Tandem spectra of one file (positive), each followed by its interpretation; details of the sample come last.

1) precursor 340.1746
340.1744 999 C17H26NO6+ (precursor)
88.0390 570 C3H6NO2+
280.1533 561 C15H22NO4+ (C2H4O2 lost)
95.0851 272 C7H11+
202.1219 162 C13H16NO+
308.1122 143
248.1271 123 C14H18NO3+ (C3H8O3 lost)
322.1280 120
203.1061 112 C13H15O2+
262.1414 109
102.0546 100 C4H8NO2+
322.1649 99 C17H24NO5+ (H2O lost)
191.1064 98 C12H15O2+
80.0491 96 C5H6N+
C17H26NO6+; most likely C17H25NO6 as [M+H]+. No structure assigned. Likely class: Carboxylic acids and derivatives. Retention 313 s.

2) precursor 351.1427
351.1448 999 C18H23O7+ (precursor)
333.1341 363
287.1274 339 C17H19O4+ (CH2O2 + H2O lost)
245.1154 317
305.1380 300 C17H21O5+ (CH2O2 lost)
319.1245 291
273.1119 284 C16H17O4+ (C2H6O3 lost)
157.1005 228 C12H13+
259.1312 225
227.1058 225 C15H15O2+
203.1060 221 C13H15O2+
291.1245 210
231.0993 209
199.1108 205 C14H15O+
C18H23O7+; most likely C18H22O7 as [M+H]+. No structure assigned. Retention 330 s.

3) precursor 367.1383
367.1395 999 C18H23O8+ (precursor)
349.1287 609
335.1188 444
303.1223 431 C17H19O5+ (CH2O2 + H2O lost)
289.1066 403 C16H17O5+ (C2H6O3 lost)
261.1101 396
215.1057 386 C14H15O2+
321.1334 385 C17H21O6+ (CH2O2 lost)
243.1006 381 C15H15O3+
201.0900 356 C13H13O2+
257.1163 329 C16H17O3+
271.0945 299
307.1194 297
173.0954 293 C12H13O+
C18H23O8+; most likely C18H22O8 as [M+H]+. No structure assigned. Retention 318 s.

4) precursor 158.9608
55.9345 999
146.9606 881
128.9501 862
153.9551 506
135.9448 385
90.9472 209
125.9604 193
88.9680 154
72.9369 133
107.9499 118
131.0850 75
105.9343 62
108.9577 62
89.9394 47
Reads as inorganic or metal-containing ion. Retention 316 s.

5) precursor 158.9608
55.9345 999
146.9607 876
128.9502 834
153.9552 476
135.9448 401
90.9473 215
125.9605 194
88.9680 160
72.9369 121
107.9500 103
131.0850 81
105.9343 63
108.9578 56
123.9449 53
Reads as inorganic or metal-containing ion. Retention 330 s.

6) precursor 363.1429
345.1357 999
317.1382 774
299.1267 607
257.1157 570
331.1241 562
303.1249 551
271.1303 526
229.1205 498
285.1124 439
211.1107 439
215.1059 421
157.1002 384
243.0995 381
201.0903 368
Neutral losses: CH2O2 to 317.1382, CH2O2 + H2O to 299.1267, C6H10O5 to 201.0903. Retention 327 s.

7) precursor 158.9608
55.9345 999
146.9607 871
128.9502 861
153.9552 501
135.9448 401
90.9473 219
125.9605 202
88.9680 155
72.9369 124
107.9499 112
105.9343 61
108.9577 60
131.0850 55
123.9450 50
Reads as inorganic or metal-containing ion. Retention 304 s.

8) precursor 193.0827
193.0837 999 C9H14NaO3+ (precursor)
133.0643 268 C9H9O+ (H5NaO2 lost)
105.0695 248 C8H9+ (CH5NaO3 lost)
119.0851 237 C9H11+ (H3NaO3 lost)
147.0799 228
133.1006 204
147.1163 157
175.0746 150
165.0903 145
123.0800 112 C8H11O+ (CH3NaO2 lost)
91.0537 112 C7H7+
93.0694 110 C7H9+
175.1110 110
151.0746 105 C9H11O2+ (H3NaO lost)
C9H14NaO3+; most likely C9H14O3 as [M+Na]+. No structure assigned. Retention 311 s.

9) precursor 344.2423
244.1533 999 C12H22NO4+
344.2409 995 C18H34NO5+ (precursor)
158.0719 250 C11H10O+•
159.0797 243 C11H11O+
284.9931 237
204.1222 212 C9H18NO4+
86.0960 177 C5H12N+
270.1693 177 C14H24NO4+ (C4H10O lost)
145.0490 160 C6H9O4+
101.0228 155 C4H5O3+
200.9725 138
204.0779 114
85.0644 103 C5H9O+
185.1641 99
Best ion formula, uncertain: C18H34NO5+. Retention 304 s.

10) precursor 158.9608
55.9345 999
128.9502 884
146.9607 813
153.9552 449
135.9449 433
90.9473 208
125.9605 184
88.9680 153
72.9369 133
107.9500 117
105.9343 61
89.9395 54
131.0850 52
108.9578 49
Reads as inorganic or metal-containing ion. Retention 298 s.

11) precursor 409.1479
409.1507 999 C20H25O9+ (precursor)
391.1396 496
331.1187 422
377.1293 400
349.1330 301
115.0747 278 C6H11O2+
363.1456 251
285.1115 249 C17H17O4+
373.1274 234 C20H21O7+ (2 H2O lost)
345.1354 231
213.0901 211 C14H13O2+
243.0983 209
201.0895 205 C13H13O2+
271.0960 205 C16H15O4+
C20H25O9+; most likely C20H24O9 as [M+H]+. No structure assigned. Retention 308 s.

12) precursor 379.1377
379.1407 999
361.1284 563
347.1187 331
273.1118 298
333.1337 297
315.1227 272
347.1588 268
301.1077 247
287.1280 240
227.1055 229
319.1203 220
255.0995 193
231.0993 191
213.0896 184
Neutral losses: CH2O2 + H2O to 315.1227. Retention 314 s.

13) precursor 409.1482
409.1504 999 C20H25O9+ (precursor)
345.1322 396 C19H21O6+ (CH2O2 + H2O lost)
391.1422 382
377.1290 381
331.1184 336
363.1443 330
349.1288 329
373.1275 319 C20H21O7+ (2 H2O lost)
285.1112 298 C17H17O4+
271.0953 222 C16H15O4+
257.1161 218 C16H17O3+
243.0990 212
327.1215 208 C19H19O5+ (CH6O4 lost)
359.1145 202
C20H25O9+; most likely C20H24O9 as [M+H]+. No structure assigned. Retention 315 s.

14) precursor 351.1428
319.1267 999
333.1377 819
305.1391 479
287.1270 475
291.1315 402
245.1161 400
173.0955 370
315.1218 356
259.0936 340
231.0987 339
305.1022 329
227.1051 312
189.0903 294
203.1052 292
Neutral losses: 2 H2O to 315.1218, CH2O2 + H2O to 287.1270, C6H10O5 to 189.0903. Retention 293 s.

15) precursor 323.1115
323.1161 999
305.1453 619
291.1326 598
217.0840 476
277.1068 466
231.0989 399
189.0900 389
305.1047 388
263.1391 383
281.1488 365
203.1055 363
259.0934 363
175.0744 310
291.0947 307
Best ion formula, uncertain: C16H19O7+. A better scan would help confirm this. Retention 296 s.

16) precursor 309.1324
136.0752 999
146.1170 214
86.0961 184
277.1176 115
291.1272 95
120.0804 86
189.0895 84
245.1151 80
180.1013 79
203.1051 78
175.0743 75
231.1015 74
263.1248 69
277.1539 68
Fragments with one fitting formula: 146.1170 C7H16NO2+, 136.0752 C8H10NO+, 120.0804 C8H10N+, 86.0961 C5H12N+. Possible markers: 136.0752 (tyrosine immonium), 86.0961 (leucine or isoleucine immonium). Retention 303 s.

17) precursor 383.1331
383.1330 999 C18H23O9+ (precursor)
365.1204 656
319.1174 552 C17H19O6+ (CH2O2 + H2O lost)
231.1004 522 C14H15O3+
337.1258 499
305.1030 424
259.0948 423
217.0849 420 C13H13O3+
287.0909 391 C16H15O5+ (C2H8O4 lost)
175.0748 383 C11H11O2+
277.1074 370 C15H17O5+
351.1115 361
347.1098 346
189.0900 324 C12H13O2+
C18H23O9+; most likely C18H22O9 as [M+H]+. No structure assigned. Retention 307 s.

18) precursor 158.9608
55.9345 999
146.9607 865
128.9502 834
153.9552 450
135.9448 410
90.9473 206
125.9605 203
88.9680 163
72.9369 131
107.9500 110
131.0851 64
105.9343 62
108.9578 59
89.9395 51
Reads as inorganic or metal-containing ion. Retention 310 s.

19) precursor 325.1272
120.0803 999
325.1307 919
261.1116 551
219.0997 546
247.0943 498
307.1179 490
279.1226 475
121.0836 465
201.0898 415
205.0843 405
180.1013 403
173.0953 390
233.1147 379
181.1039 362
Neutral losses: CH2O2 to 279.1226, CH2O2 + H2O to 261.1116. Fragments with one fitting formula: 120.0803 C8H10N+. Possible markers: 120.0803 (phenylalanine immonium). Retention 309 s.

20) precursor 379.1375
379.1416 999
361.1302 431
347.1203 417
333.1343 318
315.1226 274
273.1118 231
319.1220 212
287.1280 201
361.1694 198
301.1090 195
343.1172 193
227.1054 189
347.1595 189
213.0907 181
Neutral losses: 2 H2O to 343.1172. Retention 301 s.

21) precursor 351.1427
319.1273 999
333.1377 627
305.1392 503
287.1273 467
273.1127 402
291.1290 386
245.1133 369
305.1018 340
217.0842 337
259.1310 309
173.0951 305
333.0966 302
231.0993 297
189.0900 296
Neutral losses: C2H6O to 305.1018, CH2O2 + H2O to 287.1273, C6H10O5 to 189.0900. Retention 299 s.

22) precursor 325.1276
325.1288 999 C16H21O7+ (precursor)
307.1175 687 C16H19O6+ (H2O lost)
219.1001 650 C13H15O3+
247.0940 644
261.1116 609 C15H17O4+ (CH2O2 + H2O lost)
173.0953 537 C12H13O+
201.0901 525 C13H13O2+
279.1226 513 C15H19O5+ (CH2O2 lost)
233.1138 472
229.0849 441 C14H13O3+ (C2H8O4 lost)
177.0900 418 C11H13O2+
191.1057 414 C12H15O2+
187.0748 408 C12H11O2+
215.1057 404 C14H15O2+
C16H21O7+; most likely C16H20O7 as [M+H]+. No structure assigned. Retention 322 s.

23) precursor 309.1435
309.1427 999 C15H21N2O5+ (precursor)
277.1173 244 C14H17N2O4+ (CH4O lost)
236.1133 166
291.1277 161
86.0961 160 C5H12N+
245.1156 139
196.0960 125 C10H14NO3+
203.1055 120 C13H15O2+
189.0900 117 C12H13O2+
217.0835 104
175.0743 100 C11H11O2+
161.0956 100 C11H13O+
204.0873 98
231.1013 96 C14H15O3+ (CH6N2O2 lost)
C15H21N2O5+; most likely C15H20N2O5 as [M+H]+. No structure assigned. Likely class: Carboxylic acids and derivatives. Retention 291 s.

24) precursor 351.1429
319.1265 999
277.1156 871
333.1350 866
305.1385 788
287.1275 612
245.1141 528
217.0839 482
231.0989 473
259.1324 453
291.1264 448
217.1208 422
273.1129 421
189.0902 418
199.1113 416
Neutral losses: CH2O2 to 305.1385, CH2O2 + H2O to 287.1275, C6H10O5 to 189.0902. Retention 312 s.

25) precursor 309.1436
309.1431 999 C15H21N2O5+ (precursor)
120.0803 741 C8H10N+
180.1012 697 C10H14NO2+
102.0545 342 C4H8NO2+
277.1174 328 C14H17N2O4+ (CH4O lost)
249.1214 289
291.1282 207
136.0752 181 C8H10NO+
203.1046 165
200.0699 160 C12H10NO2+
245.1140 158
263.1246 157
175.1104 147 C12H15O+
277.1532 145
Tentatively COC(=O)CC(N)C(=O)NC(Cc1ccccc1)C(=O)OC or a related isomer (C15H20N2O5, [M+H]+). Likely class: Carboxylic acids and derivatives. Retention 297 s.
Structure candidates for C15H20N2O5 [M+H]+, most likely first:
0.43 COC(=O)CC(N)C(=O)NC(Cc1ccccc1)C(=O)OC
0.57 something else

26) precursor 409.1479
409.1507 999 C20H25O9+ (precursor)
391.1415 542
377.1296 395
331.1197 318
345.1337 312
285.1114 272 C17H17O4+
363.1467 245
313.1070 244 C18H17O5+ (C2H8O4 lost)
317.1013 224 C17H17O6+ (C3H8O3 lost)
327.1223 216 C19H19O5+ (CH6O4 lost)
373.1274 204 C20H21O7+ (2 H2O lost)
229.0855 192 C14H13O3+
257.1136 192
239.1068 190 C16H15O2+
C20H25O9+; most likely C20H24O9 as [M+H]+. No structure assigned. Retention 302 s.

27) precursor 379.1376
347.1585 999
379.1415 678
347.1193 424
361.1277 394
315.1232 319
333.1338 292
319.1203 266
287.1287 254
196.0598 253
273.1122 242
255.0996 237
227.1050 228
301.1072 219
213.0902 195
Best ion formula, uncertain: C19H23O8+. A better scan would help confirm this. Retention 308 s.

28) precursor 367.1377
367.1391 999 C18H23O8+ (precursor)
349.1255 473
335.1198 440
303.1218 407 C17H19O5+ (CH2O2 + H2O lost)
321.1327 389 C17H21O6+ (CH2O2 lost)
289.1064 375 C16H17O5+ (C2H6O3 lost)
215.1061 353 C14H15O2+
261.1118 292 C15H17O4+
243.0995 288
331.1159 284 C18H19O6+ (2 H2O lost)
257.1157 275 C16H17O3+
229.0852 245 C14H13O3+
201.0894 242
247.0938 242
C18H23O8+; most likely C18H22O8 as [M+H]+. No structure assigned. Retention 324 s.

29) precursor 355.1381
337.2473 999
319.2369 886
355.1384 574 C17H23O8+ (precursor)
277.1044 519
217.0845 508 C13H13O3+
231.0999 497
323.1218 482
189.0899 448 C12H13O2+
259.0949 440 C15H15O4+ (C2H8O4 lost)
337.1329 433
175.0746 420 C11H11O2+
291.1231 409
319.1176 394 C17H19O6+ (2 H2O lost)
309.1350 387
C17H23O8+; most likely C17H22O8 as [M+H]+. No structure assigned. Retention 316 s.

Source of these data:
Source given for the study: environmental samples
Run details: material: algae extract 15% in marine DOM; method: laboratory 16; extract: PPL solid-phase extraction
Title: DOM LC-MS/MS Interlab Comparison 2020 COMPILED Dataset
